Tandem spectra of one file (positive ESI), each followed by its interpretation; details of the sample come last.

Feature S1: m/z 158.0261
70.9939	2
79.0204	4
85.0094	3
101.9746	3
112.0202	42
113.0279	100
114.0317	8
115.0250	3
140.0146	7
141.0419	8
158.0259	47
Likely Cc1ncsc1CC(=O)O (C6H7NO2S, [M+H]+). Estimated probability 0.74. Observed at 33 s.
Structure candidates for C6H7NO2S [M+H]+, most likely first: Cc1ncsc1CC(=O)O 0.74; something else 0.26
Assigned peaks: 112.0202 C5H6NS+ (CH2O2 lost); 140.0146 C6H6NOS+ (H2O lost); 158.0259 precursor

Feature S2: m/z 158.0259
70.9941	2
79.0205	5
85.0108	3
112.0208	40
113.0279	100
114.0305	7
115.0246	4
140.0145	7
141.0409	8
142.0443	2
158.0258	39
Likely Cc1ncsc1CC(=O)O (C6H7NO2S, [M+H]+). Estimated probability 0.74. Observed at 37 s.
Structure candidates for C6H7NO2S [M+H]+, most likely first: Cc1ncsc1CC(=O)O 0.74; something else 0.26
Assigned peaks: 112.0208 C5H6NS+ (CH2O2 lost); 140.0145 C6H6NOS+ (H2O lost); 158.0258 precursor

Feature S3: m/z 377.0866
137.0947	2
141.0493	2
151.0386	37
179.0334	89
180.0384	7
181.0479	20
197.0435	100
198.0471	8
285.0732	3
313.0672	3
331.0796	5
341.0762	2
No confident match or formula. Observed at 38 s.

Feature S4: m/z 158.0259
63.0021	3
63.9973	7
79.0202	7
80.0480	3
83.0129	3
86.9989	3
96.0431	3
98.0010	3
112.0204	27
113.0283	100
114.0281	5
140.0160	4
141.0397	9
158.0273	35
Likely Cc1ncsc1CC(=O)O (C6H7NO2S, [M+H]+). Estimated probability 0.73. Observed at 39 s.
Structure candidates for C6H7NO2S [M+H]+, most likely first: Cc1ncsc1CC(=O)O 0.73; something else 0.27
Assigned peaks: 112.0204 C5H6NS+ (CH2O2 lost); 140.0160 C6H6NOS+ (H2O lost); 158.0273 precursor

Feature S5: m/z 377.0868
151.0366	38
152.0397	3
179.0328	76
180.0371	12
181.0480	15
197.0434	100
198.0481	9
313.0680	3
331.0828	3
Not annotated. Observed at 41 s.

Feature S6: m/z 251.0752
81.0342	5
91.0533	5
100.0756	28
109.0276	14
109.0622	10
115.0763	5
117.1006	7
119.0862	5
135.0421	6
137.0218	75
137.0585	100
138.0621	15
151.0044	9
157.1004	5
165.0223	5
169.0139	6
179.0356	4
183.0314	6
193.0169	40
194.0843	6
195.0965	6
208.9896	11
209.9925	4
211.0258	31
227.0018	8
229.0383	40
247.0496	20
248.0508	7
By mass alone: 100.0756 C5H10NO+. Observed at 49 s.

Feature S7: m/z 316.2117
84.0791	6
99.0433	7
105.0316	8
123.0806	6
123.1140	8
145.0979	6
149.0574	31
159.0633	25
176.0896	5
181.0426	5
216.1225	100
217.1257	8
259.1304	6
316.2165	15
[M+H]+ of C16H29NO5; best candidate, uncertain: COC(=O)CCC(=O)OCCN1C(C)(C)CC(O)CC1(C)C. Class: Fatty Acyls. A better scan would help confirm this. Estimated probability 0.66. Observed at 81 s.
Structure candidates for C16H29NO5 [M+H]+, most likely first: COC(=O)CCC(=O)OCCN1C(C)(C)CC(O)CC1(C)C 0.66; C=C(CC(=O)OC)OOCCN1C(C)(C)CC(O)CC1(C)C 0.03; something else 0.31
Assigned peaks: 84.0791 C5H10N+; 99.0433 C5H7O2+; 159.0633 C7H11O4+ (C9H19NO lost); 176.0896 C7H14NO4+ (C9H16O lost); 216.1225 C10H18NO4+ (C6H12O lost)

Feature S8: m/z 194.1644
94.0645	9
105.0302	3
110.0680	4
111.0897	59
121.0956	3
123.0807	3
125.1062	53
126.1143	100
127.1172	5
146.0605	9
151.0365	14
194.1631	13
Tentative composition C11H20N3+. The call may need more than this one scan. Estimated probability 0.83. Observed at 83 s.
Assigned peaks: 94.0645 C6H8N+ (C5H12N2 lost); 125.1062 C7H13N2+ (C4H7N lost); 194.1631 precursor

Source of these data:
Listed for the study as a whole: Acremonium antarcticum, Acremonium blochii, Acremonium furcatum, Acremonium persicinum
Instrument: impact HD
Preparation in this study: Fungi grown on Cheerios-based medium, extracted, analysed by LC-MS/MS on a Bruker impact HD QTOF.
Method: LC-MS/MS, Bruker impact HD
Medium: Cheerios-based medium
Data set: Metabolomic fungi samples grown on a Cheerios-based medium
Keywords: Metabolomic, fungi, Microbes, Cheerios
